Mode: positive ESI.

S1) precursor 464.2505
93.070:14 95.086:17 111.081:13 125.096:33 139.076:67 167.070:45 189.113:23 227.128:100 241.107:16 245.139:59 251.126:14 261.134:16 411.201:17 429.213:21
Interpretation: Best ion formula, uncertain: C21H38NO10+. Retention 3.6 min.
Annotated peaks: 93.070 C7H9+; 95.086 C7H11+; 111.081 C7H11O+; 125.096 C8H13O+; 139.076 C8H11O2+; 167.070 C9H11O3+; 189.113 C9H17O4+; 227.128 C12H19O4+; 241.107 C12H17O5+; 245.139 C12H21O5+; 261.134 C12H21O6+; 411.201 C21H31O8+ loss of 2 H2O + NH3; 429.213 C21H33O9+ loss of H2O + NH3

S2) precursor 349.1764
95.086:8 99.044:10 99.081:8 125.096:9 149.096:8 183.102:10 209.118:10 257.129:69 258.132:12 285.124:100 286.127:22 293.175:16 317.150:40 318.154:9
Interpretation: Ion C18H25N2O5+, likely [M+H]+ of C18H24N2O5; structure open. Confidence 0.87. Retention 3.7 min.
Annotated peaks: 95.086 C7H11+; 99.044 C5H7O2+; 99.081 C6H11O+; 125.096 C8H13O+; 149.096 C10H13O+; 183.102 C10H15O3+ loss of C8H10N2O2; 209.118 C12H17O3+ loss of C6H8N2O2; 257.129 C15H17N2O2+ loss of C3H8O3; 285.124 C16H17N2O3+ loss of C2H8O2; 293.175 C17H25O4+ loss of CN2O; 317.150 C17H21N2O4+ loss of CH4O

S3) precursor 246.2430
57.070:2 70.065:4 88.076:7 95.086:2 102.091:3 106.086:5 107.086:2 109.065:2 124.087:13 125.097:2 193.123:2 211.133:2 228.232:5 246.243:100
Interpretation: Ion formula C14H32NO2+; adduct and structure open. Confidence 1.00. Retention 3.8 min.
Annotated peaks: 57.070 C4H9+ loss of C10H23NO2; 95.086 C7H11+ loss of C7H21NO2; 107.086 C8H11+ loss of C6H21NO2; 125.097 C8H13O+ loss of C6H19NO; 228.232 C14H30NO+ loss of H2O; 246.243 C14H32NO2+ precursor

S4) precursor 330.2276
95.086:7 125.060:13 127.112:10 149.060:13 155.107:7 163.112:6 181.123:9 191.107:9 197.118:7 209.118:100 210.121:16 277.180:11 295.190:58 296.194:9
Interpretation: Ion C17H32NO5+, likely [M+NH4]+ of C17H28O5; structure open. Much of the strong signal is not assigned to this ion. Retention 3.7 min.

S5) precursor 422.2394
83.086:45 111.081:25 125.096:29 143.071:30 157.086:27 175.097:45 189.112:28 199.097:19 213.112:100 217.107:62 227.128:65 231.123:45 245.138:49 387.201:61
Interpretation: Best ion formula, uncertain: C19H36NO9+. Retention 3.6 min.
Annotated peaks: 83.086 C6H11+; 111.081 C7H11O+; 125.096 C8H13O+; 143.071 C7H11O3+; 157.086 C8H13O3+; 175.097 C8H15O4+; 189.112 C9H17O4+; 199.097 C10H15O4+; 213.112 C11H17O4+; 217.107 C10H17O5+; 227.128 C12H19O4+ loss of C7H17NO5; 231.123 C11H19O5+ loss of C8H17NO4; 245.138 C12H21O5+ loss of C7H15NO4; 387.201 C19H31O8+ loss of H2O + NH3

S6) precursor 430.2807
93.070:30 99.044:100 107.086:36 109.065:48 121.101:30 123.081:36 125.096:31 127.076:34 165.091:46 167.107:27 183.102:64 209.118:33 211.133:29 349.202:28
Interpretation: Ion C22H40NO7+, likely [M+NH4]+ of C22H36O7; structure open. A better scan would help confirm this. Confidence 0.90. Retention 3.5 min.
Annotated peaks: 93.070 C7H9+; 99.044 C5H7O2+; 107.086 C8H11+; 109.065 C7H9O+; 121.101 C9H13+; 123.081 C8H11O+; 125.096 C8H13O+; 127.076 C7H11O2+; 165.091 C10H13O2+; 167.107 C10H15O2+; 183.102 C10H15O3+; 209.118 C12H17O3+; 211.133 C12H19O3+; 349.202 C20H29O5+ loss of C2H11NO2

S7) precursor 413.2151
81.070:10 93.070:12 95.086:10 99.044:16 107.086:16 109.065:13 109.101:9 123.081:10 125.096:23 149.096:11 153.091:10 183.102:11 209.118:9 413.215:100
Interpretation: Ion C19H34NaO8+, likely [M+Na]+ of C19H34O8; structure open. A better scan would help confirm this. Confidence 0.76. Retention 3.7 min.
Annotated peaks: 81.070 C6H9+; 93.070 C7H9+; 95.086 C7H11+; 99.044 C5H7O2+; 107.086 C8H11+; 109.065 C7H9O+; 109.101 C8H13+; 123.081 C8H11O+; 125.096 C8H13O+; 149.096 C10H13O+; 153.091 C9H13O2+; 183.102 C10H15O3+; 209.118 C12H17O3+; 413.215 C19H34NaO8+ precursor

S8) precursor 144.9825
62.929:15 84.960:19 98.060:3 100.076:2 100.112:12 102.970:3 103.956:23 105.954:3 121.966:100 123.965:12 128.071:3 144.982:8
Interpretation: Likely inorganic or metal-containing ion. Confidence 0.80. Retention 3.6 min.

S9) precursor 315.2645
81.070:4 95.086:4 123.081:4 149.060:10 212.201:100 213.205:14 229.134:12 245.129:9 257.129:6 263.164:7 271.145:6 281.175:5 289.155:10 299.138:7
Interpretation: Tentatively 2-[3-(decanoylamino)propyl-dimethylazaniumyl]acetate, CCCCCCCCCC(=O)NCCC[N+](C)(C)CC(=O)[O-] (C17H34N2O3, [M+H]+). Confidence 0.67. Retention 3.8 min.
Chance of each structure for C17H34N2O3 [M+H]+: 2-[3-(decanoylamino)propyl-dimethylazaniumyl]acetate, CCCCCCCCCC(=O)NCCC[N+](C)(C)CC(=O)[O-] 0.67; none of these 0.33
Annotated peaks: 81.070 C6H9+; 95.086 C7H11+; 149.060 C9H9O2+ loss of C8H26N2O; 212.201 C13H26NO+ loss of C4H9NO2

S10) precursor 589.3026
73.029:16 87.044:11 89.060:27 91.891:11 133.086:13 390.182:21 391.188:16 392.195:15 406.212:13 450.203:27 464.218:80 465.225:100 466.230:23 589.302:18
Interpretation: Ion C33H41N4O6+, likely [M+H]+ of C33H40N4O6; structure open. Likely class: Tetrapyrroles and derivatives. Confidence 0.83. Retention 3.7 min.
Chance of each structure for C33H40N4O6 [M+H]+: C=CC1=C(C)C(CC2=NC(=Cc3[nH]c(CC4NC(=O)C(C)=C4CC)c(C)c3CCC(=O)O)C(CCC(=O)O)=C2C)NC1=O 0.38; CCC1=C(C)C(=O)N=C1C=c1[nH]c(=Cc2[nH]c(CC3NC(=O)C(CC)=C3C)c(C)c2CCC(=O)O)c(CCC(=O)O)c1C 0.04; CCC1=C(C)C(=CC2=NC(=Cc3[nH]c(CC4NC(=O)C(C)=C4CC)c(C)c3CCC(=O)O)C(CCC(=O)O)=C2C)NC1=O (in silico) 0.03; none of these 0.55
Annotated peaks: 73.029 C3H5O2+; 87.044 C4H7O2+; 390.182 C23H24N3O3+ loss of C10H17NO3; 391.188 C20H27N2O6+ loss of C13H14N2; 392.195 C20H28N2O6+•; 406.212 C24H28N3O3+ loss of C9H13NO3; 450.203 C25H28N3O5+ loss of C8H13NO; 464.218 C26H30N3O5+ loss of C7H11NO; 465.225 C26H31N3O5+•; 589.302 C33H41N4O6+ precursor

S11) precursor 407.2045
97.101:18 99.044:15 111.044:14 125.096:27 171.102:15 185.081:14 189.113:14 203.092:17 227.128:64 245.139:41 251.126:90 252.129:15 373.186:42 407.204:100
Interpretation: Best ion formula, uncertain: C20H32NaO7+. This ion alone may not settle the call. Confidence 0.60. Retention 3.5 min.
Annotated peaks: 97.101 C7H13+; 99.044 C5H7O2+; 111.044 C6H7O2+; 125.096 C8H13O+; 171.102 C9H15O3+; 185.081 C9H13O4+; 189.113 C9H17O4+; 203.092 C9H15O5+; 227.128 C12H19O4+ loss of C8H13NaO3; 245.139 C12H21O5+ loss of C8H11NaO2; 251.126 C12H20NaO4+ loss of C8H12O3; 407.204 C20H32NaO7+ precursor

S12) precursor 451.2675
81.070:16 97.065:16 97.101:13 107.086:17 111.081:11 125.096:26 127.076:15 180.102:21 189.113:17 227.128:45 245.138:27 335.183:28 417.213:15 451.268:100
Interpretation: Best ion formula, uncertain: C23H40NaO7+. This ion alone may not settle the call. Confidence 0.54. Retention 3.5 min.
Annotated peaks: 81.070 C6H9+; 97.065 C6H9O+; 97.101 C7H13+; 107.086 C8H11+; 111.081 C7H11O+; 125.096 C8H13O+; 127.076 C7H11O2+; 189.113 C9H17O4+; 227.128 C12H19O4+; 245.138 C12H21O5+; 335.183 C17H28NaO5+ loss of C6H12O2; 451.268 C23H40NaO7+ precursor

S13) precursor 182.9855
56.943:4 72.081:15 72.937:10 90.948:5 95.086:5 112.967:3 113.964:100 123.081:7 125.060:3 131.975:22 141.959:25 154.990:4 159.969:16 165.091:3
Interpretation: Likely inorganic or metal-containing ion. Confidence 0.80. Retention 3.5 min.

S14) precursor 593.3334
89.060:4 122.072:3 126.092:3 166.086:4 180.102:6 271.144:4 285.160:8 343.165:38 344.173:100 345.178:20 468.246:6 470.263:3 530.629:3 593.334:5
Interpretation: Ion C33H45N4O6+, likely [M+H]+ of C33H44N4O6; structure open. Likely class: Tetrapyrroles and derivatives. Confidence 0.72. Retention 3.6 min.
Chance of each structure for C33H44N4O6 [M+H]+: CCC1=C(C)C(Cc2[nH]c(C=C3N=C(CC4NC(=O)C(C)C4CC)C(C)=C3CCC(=O)O)c(CCC(=O)O)c2C)NC1=O (in silico) 0.16; none of these 0.84
Annotated peaks: 166.086 C9H12NO2+; 180.102 C10H14NO2+; 285.160 C17H21N2O2+; 343.165 C19H23N2O4+; 344.173 C19H24N2O4+•; 593.334 C33H45N4O6+ precursor

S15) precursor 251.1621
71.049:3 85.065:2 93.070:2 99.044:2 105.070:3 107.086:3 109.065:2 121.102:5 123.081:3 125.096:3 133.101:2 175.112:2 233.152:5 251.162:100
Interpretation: Best ion formula, uncertain: C13H24NaO3+. A better scan would help confirm this. Confidence 0.75. Retention 3.7 min.
Annotated peaks: 71.049 C4H7O+ loss of C9H17NaO2; 85.065 C5H9O+ loss of C8H15NaO2; 93.070 C7H9+ loss of C6H15NaO3; 99.044 C5H7O2+ loss of C8H17NaO; 105.070 C8H9+ loss of C5H15NaO3; 107.086 C8H11+ loss of C5H13NaO3; 109.065 C7H9O+ loss of C6H15NaO2; 121.102 C9H13+ loss of C4H11NaO3; 123.081 C8H11O+ loss of C5H13NaO2; 125.096 C8H13O+ loss of C5H11NaO2; 133.101 C10H13+ loss of C3H11NaO3; 233.152 C13H22NaO2+ loss of H2O; 251.162 C13H24NaO3+ precursor

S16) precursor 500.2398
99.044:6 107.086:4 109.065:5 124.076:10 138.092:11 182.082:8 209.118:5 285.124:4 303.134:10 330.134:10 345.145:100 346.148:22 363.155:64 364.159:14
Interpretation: Best ion formula, uncertain: C26H34N3O7+. Confidence 0.78. Retention 3.7 min.
Annotated peaks: 99.044 C5H7O2+; 107.086 C8H11+; 109.065 C7H9O+; 124.076 C7H10NO+; 138.092 C8H12NO+; 182.082 C9H12NO3+; 209.118 C12H17O3+; 285.124 C16H17N2O3+; 303.134 C16H19N2O4+ loss of C10H15NO3; 330.134 C18H20NO5+ loss of C8H14N2O2; 345.145 C18H21N2O5+ loss of C8H13NO2; 363.155 C18H23N2O6+ loss of C8H11NO

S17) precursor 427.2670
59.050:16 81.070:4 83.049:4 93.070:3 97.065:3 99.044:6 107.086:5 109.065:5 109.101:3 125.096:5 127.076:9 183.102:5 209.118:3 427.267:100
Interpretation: A weak lead: MG 18:1;O3, C21H40O7, [M+Na]+. This ion alone may not settle the call. Confidence 0.65. Retention 3.8 min.
Annotated peaks: 59.050 C3H7O+; 81.070 C6H9+; 83.049 C5H7O+; 93.070 C7H9+; 97.065 C6H9O+; 99.044 C5H7O2+; 107.086 C8H11+; 109.065 C7H9O+; 109.101 C8H13+; 125.096 C8H13O+; 127.076 C7H11O2+; 183.102 C10H15O3+; 209.118 C12H17O3+; 427.267 C21H40NaO7+ precursor

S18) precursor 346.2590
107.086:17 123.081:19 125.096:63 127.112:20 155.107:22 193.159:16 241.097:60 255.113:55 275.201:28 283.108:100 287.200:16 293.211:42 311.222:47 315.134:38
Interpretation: Ion C18H36NO5+, likely [M+NH4]+ of C18H32O5; structure open. Confidence 0.96. Retention 3.6 min.
Annotated peaks: 107.086 C8H11+; 123.081 C8H11O+; 125.096 C8H13O+; 127.112 C8H15O+; 155.107 C9H15O2+ loss of C9H21NO3; 275.201 C18H27O2+ loss of H9NO3; 293.211 C18H29O3+ loss of 2 H2O + NH3; 311.222 C18H31O4+ loss of H2O + NH3

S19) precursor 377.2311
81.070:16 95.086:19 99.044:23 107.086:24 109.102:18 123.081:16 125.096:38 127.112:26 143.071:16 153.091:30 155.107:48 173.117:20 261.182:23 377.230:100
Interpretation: Ion C20H34NaO5+, likely [M+Na]+ of C20H34O5; structure open. A better scan would help confirm this. Confidence 0.81. Retention 3.7 min.
Annotated peaks: 81.070 C6H9+; 95.086 C7H11+; 99.044 C5H7O2+; 107.086 C8H11+; 109.102 C8H13+; 123.081 C8H11O+; 125.096 C8H13O+; 127.112 C8H15O+; 143.071 C7H11O3+; 153.091 C9H13O2+; 155.107 C9H15O2+; 173.117 C9H17O3+; 261.182 C15H26NaO2+ loss of C5H8O3; 377.230 C20H34NaO5+ precursor

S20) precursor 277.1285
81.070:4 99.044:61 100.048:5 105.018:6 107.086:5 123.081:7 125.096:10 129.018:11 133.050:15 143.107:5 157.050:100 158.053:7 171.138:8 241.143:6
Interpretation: Likely Triethyl citrate, CCOC(=O)CC(O)(CC(=O)OCC)C(=O)OCC or a close isomer (C12H20O7, [M+H]+). Confidence 0.73. Retention 3.7 min.
Chance of each structure for C12H20O7 [M+H]+: Triethyl citrate, CCOC(=O)CC(O)(CC(=O)OCC)C(=O)OCC 0.36; none of these 0.64
Annotated peaks: 81.070 C6H9+ loss of C6H12O7; 99.044 C5H7O2+ loss of C7H14O5; 105.018 C3H5O4+ loss of C9H16O3; 107.086 C8H11+ loss of C4H10O7; 123.081 C8H11O+ loss of C4H10O6; 125.096 C8H13O+ loss of C4H8O6; 129.018 C5H5O4+ loss of C7H16O3; 133.050 C5H9O4+ loss of C7H12O3; 143.107 C8H15O2+ loss of C4H6O5; 157.050 C7H9O4+ loss of C5H12O3; 171.138 C10H19O2+ loss of C2H2O5

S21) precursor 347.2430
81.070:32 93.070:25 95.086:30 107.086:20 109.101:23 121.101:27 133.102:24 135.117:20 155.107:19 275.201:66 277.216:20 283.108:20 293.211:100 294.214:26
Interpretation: Ion C18H35O6+, likely [M+H]+ of C18H34O6; structure open. Likely class: Fatty Acyls. Confidence 0.95. Retention 3.8 min.
Chance of each structure for C18H34O6 [M+H]+: Phloionic acid, O=C(O)CCCCCCCC(O)C(O)CCCCCCCC(=O)O 0.30; none of these 0.70
Annotated peaks: 81.070 C6H9+; 93.070 C7H9+; 95.086 C7H11+; 107.086 C8H11+; 109.101 C8H13+; 121.101 C9H13+; 133.102 C10H13+; 135.117 C10H15+; 155.107 C9H15O2+ loss of C9H20O4; 275.201 C18H27O2+ loss of H8O4; 293.211 C18H29O3+ loss of 3 H2O

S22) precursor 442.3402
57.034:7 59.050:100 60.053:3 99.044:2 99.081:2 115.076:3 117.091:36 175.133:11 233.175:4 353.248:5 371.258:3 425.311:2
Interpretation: Likely PPG (7), CC(O)COC(C)COC(C)COC(C)COC(C)COC(C)COC(C)CO (C21H44O8, [M+NH4]+). Likely class: Organooxygen compounds. Confidence 0.84. Retention 3.7 min.
Chance of each structure for C21H44O8 [M+NH4]+: PPG (7), CC(O)COC(C)COC(C)COC(C)COC(C)COC(C)COC(C)CO 0.84; CC(O)COCC(C)OCC(C)OCC(C)OCC(C)OCC(C)OCC(C)O 0.03; none of these 0.13
Annotated peaks: 57.034 C3H5O+; 59.050 C3H7O+; 117.091 C6H13O2+; 175.133 C9H19O3+

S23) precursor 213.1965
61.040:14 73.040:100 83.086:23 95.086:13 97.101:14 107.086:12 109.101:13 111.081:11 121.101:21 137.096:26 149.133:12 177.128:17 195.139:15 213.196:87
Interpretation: Ion C12H25N2O+, likely [M+H]+ of C12H24N2O; structure open. Confidence 0.84. Retention 3.7 min.
Annotated peaks: 73.040 C2H5N2O+ loss of C10H20; 83.086 C6H11+ loss of C6H14N2O; 95.086 C7H11+ loss of C5H14N2O; 97.101 C7H13+ loss of C5H12N2O; 107.086 C8H11+ loss of C4H14N2O; 109.101 C8H13+ loss of C4H12N2O; 111.081 C7H11O+ loss of C5H14N2; 121.101 C9H13+ loss of C3H12N2O; 149.133 C11H17+ loss of CH8N2O; 213.196 C12H25N2O+ precursor

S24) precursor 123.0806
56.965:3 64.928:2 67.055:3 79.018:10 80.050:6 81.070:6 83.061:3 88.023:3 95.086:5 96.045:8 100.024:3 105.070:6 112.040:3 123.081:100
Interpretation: Ion C8H11O+, likely [M+H]+ of C8H10O; structure open. Retention 3.5 min.

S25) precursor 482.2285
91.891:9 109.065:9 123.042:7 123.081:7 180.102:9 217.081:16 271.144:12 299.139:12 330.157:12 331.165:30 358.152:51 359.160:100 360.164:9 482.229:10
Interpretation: Ion C26H32N3O6+, likely [M+H]+ of C26H31N3O6; structure open. Likely class: Tetrapyrroles and derivatives. Confidence 0.73. Retention 3.6 min.
Annotated peaks: 109.065 C7H9O+; 123.081 C8H11O+; 180.102 C10H14NO2+; 217.081 C8H13N2O5+; 271.144 C16H19N2O2+; 299.139 C17H19N2O3+ loss of C9H13NO3; 330.157 C18H22N2O4+•; 331.165 C18H23N2O4+ loss of C8H9NO2; 358.152 C19H22N2O5+•; 359.160 C19H23N2O5+ loss of C7H9NO; 482.229 C26H32N3O6+ precursor

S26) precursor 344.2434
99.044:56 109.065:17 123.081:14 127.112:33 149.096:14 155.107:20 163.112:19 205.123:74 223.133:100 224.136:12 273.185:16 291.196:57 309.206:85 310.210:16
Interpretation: Ion C18H34NO5+, likely [M+NH4]+ of C18H30O5; structure open. Confidence 0.89. Retention 3.8 min.
Annotated peaks: 99.044 C5H7O2+; 109.065 C7H9O+; 123.081 C8H11O+; 127.112 C8H15O+; 149.096 C10H13O+ loss of C8H21NO4; 155.107 C9H15O2+ loss of C9H19NO3; 163.112 C11H15O+ loss of C7H19NO4; 273.185 C18H25O2+ loss of H9NO3; 291.196 C18H27O3+ loss of 2 H2O + NH3; 309.206 C18H29O4+ loss of H2O + NH3

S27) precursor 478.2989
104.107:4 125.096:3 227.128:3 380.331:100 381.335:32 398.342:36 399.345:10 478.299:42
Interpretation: Best ion formula, uncertain: C27H44NO4S+. Likely class: Steroids and steroid derivatives. Confidence 0.63. Retention 3.7 min.
Annotated peaks: 104.107 C5H14NO+; 380.331 C27H42N+ loss of H2O4S; 398.342 C27H44NO+ loss of SO3; 478.299 C27H44NO4S+ precursor

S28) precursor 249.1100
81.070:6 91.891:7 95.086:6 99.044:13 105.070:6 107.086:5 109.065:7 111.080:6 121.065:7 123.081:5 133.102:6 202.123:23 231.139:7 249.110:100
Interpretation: Ion C12H18NaO4+, likely [M+Na]+ of C12H18O4; structure open. A better scan would help confirm this. Confidence 0.75. Retention 3.6 min.
Annotated peaks: 81.070 C6H9+ loss of C6H9NaO4; 95.086 C7H11+ loss of C5H7NaO4; 99.044 C5H7O2+ loss of C7H11NaO2; 105.070 C8H9+ loss of C4H9NaO4; 107.086 C8H11+ loss of C4H7NaO4; 109.065 C7H9O+ loss of C5H9NaO3; 111.080 C7H11O+ loss of C5H7NaO3; 121.065 C8H9O+ loss of C4H9NaO3; 123.081 C8H11O+ loss of C4H7NaO3; 133.102 C10H13+ loss of C2H5NaO4; 249.110 C12H18NaO4+ precursor

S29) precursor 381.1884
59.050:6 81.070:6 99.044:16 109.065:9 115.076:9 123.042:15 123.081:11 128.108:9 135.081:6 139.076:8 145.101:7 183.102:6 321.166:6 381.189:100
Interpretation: Best ion formula, uncertain: C18H30NaO7+. Confidence 0.58. Retention 3.6 min.
Annotated peaks: 59.050 C3H7O+; 81.070 C6H9+; 99.044 C5H7O2+; 109.065 C7H9O+; 115.076 C6H11O2+; 123.042 C5H8NaO2+; 123.081 C8H11O+; 135.081 C9H11O+; 139.076 C8H11O2+; 145.101 C11H13+; 183.102 C10H15O3+ loss of C8H15NaO4; 381.189 C18H30NaO7+ precursor

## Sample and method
Source: Homo sapiens
Instrument: Q Exactive
Study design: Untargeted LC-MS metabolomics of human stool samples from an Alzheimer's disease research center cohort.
Sample metadata: material: stool
Dataset: U19 Stanford ADRC Samples
MassIVE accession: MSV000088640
